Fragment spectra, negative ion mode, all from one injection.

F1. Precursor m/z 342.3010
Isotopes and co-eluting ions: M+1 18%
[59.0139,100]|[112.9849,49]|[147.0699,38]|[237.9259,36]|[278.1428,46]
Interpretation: Ion formula C20H40NO3-; adduct and structure open. Elutes at 4.1 min. Collision energy 30.

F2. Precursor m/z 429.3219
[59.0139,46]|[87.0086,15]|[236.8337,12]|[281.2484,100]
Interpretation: Best ion formula, uncertain: C24H45O6-. A better scan would help confirm this. Estimated probability 0.86. The spectrum may be mixed. Elutes at 4.1 min. Collision energy 30.
Peak formulas, by exact mass: 59.0139 C2H3O2- | 87.0086 C3H3O3- | 281.2484 C18H33O2-

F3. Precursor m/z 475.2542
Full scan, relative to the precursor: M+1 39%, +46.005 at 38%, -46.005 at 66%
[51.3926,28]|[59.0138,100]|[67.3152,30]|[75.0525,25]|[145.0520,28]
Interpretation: Ion formula C23H39O10-; adduct and structure open. Another ion of the same compound would help confirm this. Elutes at 4.1 min. Collision energy 30.

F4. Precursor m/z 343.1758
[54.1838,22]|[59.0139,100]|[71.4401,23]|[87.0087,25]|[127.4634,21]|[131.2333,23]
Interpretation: Ion formula C17H27O7-; adduct and structure open. Estimated probability 0.99. The spectrum may be mixed. Elutes at 4.1 min. Collision energy 30.
Peak formulas, by exact mass: 59.0139 C2H3O2- | 87.0087 C3H3O3-

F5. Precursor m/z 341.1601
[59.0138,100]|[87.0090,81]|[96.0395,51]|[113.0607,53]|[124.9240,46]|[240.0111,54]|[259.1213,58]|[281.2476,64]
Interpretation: Best ion formula, uncertain: C17H25O7-. The spectrum may be mixed. Elutes at 4.1 min. Collision energy 30.

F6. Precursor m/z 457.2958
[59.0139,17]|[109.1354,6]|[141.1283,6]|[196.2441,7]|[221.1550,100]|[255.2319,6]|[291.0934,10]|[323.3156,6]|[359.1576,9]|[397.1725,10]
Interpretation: Tentative formulas, best first: C28H41O5-, score 0.75. The first would be C28H42O5 as [M-H]-. Assuming C28H41O5-: fragment formulas: 255.2319 C16H31O2-, 221.1550 C14H21O2-, 141.1283 C9H17O-, 59.0139 C2H3O2-. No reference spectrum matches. The spectrum may be mixed. Elutes at 4.1 min. Collision energy 30.

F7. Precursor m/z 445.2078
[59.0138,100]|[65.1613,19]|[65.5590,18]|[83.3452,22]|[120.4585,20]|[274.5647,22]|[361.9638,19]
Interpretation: Ion formula C21H33O10-; adduct and structure open. Another ion of the same compound would help confirm this. Much of the strong signal is not assigned to this ion. The spectrum may be mixed. Elutes at 4.1 min. Collision energy 30.

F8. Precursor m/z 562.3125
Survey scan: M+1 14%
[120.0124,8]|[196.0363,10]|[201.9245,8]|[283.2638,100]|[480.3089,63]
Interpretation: Tentative formulas, best first: C29H44N3O8-, score 0.27. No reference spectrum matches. Elutes at 4.1 min. Collision energy 30.

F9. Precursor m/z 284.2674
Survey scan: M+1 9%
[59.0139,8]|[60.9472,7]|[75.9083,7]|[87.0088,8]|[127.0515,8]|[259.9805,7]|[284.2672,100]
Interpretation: Ion formula C18H35O2-; adduct and structure open. What was isolated is the M+1 isotope of that ion. Elutes at 4.1 min. Collision energy 30.

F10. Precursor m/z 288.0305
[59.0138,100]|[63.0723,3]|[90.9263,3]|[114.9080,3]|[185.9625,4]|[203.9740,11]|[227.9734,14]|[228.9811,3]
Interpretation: Tentative formulas, best first: C11H12Cl2N3O2-, score 0.64. The first would be C11H13Cl2N3O2 as [M-H]-. Assuming C11H12Cl2N3O2-: fragment formulas: 227.9734 C8H4Cl2N3O-, 203.9740 C6H4Cl2N3O-, 185.9625 C6H2Cl2N3-, 59.0138 C2H3O2-. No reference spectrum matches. The spectrum may be mixed. Elutes at 4.1 min. Collision energy 30.

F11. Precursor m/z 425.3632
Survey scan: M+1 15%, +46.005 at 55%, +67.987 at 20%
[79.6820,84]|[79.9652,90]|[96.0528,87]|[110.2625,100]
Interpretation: Best ion formula, uncertain: C26H49O4-. A better scan would help confirm this. Elutes at 4.1 min. Collision energy 30.

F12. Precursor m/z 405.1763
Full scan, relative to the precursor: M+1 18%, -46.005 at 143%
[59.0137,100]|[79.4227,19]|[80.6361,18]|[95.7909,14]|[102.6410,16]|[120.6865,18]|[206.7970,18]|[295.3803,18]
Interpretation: Best ion formula, uncertain: C18H29O10-. A better scan would help confirm this. Much of the strong signal is not assigned to this ion. Elutes at 4.1 min. Collision energy 30.

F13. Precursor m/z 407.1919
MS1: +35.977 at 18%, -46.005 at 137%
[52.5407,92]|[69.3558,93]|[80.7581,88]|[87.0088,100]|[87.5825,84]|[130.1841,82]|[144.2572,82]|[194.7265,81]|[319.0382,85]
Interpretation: Best ion formula, uncertain: C18H31O10-. A better scan would help confirm this. Much of the strong signal is not assigned to this ion. Elutes at 4.2 min. Collision energy 30.

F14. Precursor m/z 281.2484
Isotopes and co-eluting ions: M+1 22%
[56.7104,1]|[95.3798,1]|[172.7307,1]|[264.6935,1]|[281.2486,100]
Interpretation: Best ion formula, uncertain: C18H33O2-. Another ion of the same compound would help confirm this. Elutes at 4.2 min. Collision energy 30.

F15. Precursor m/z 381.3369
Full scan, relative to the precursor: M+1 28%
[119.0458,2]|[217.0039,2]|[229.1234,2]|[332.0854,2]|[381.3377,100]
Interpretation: Ion formula C24H45O3-; adduct and structure open. A better scan would help confirm this. Elutes at 4.2 min. Collision energy 30.

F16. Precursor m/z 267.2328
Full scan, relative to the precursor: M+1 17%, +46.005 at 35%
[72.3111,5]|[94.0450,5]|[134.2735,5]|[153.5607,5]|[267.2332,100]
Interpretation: Ion formula C17H31O2-; adduct and structure open. A better scan would help confirm this. Elutes at 4.2 min. Collision energy 30.

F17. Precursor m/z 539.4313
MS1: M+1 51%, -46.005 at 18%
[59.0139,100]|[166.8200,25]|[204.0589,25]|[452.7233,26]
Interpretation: Best ion formula, uncertain: C32H59O6-. A better scan would help confirm this. Estimated probability 0.75. Elutes at 4.2 min. Collision energy 30.
Peak formulas, by exact mass: 59.0139 C2H3O2-

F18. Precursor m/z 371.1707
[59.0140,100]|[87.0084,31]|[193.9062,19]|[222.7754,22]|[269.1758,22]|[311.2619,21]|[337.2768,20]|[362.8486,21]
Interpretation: Best ion formula, uncertain: C18H27O8-. Estimated probability 0.65. The spectrum may be mixed. Elutes at 4.2 min. Collision energy 30.
Peak formulas, by exact mass: 59.0140 C2H3O2- | 87.0084 C3H3O3- | 269.1758 C15H25O4-

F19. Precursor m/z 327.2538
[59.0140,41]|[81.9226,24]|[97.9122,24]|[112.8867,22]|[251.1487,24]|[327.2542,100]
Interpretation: Best ion formula, uncertain: C19H35O4-. The spectrum may be mixed. Elutes at 4.2 min. Collision energy 30.

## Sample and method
Organism: Caenorhabditis elegans
Instrument: Thermo Orbitrap ID-X Tribrid
Material: whole worms (day 1 adults)
Genotype: osm-8(dr170) mutant
Medium: NGM plates with OP50, 51 mM NaCl
Method: negative mode lipidomics, C18
Time: day 1 adult
This injection: sample source: C.Elegans tissue
Study: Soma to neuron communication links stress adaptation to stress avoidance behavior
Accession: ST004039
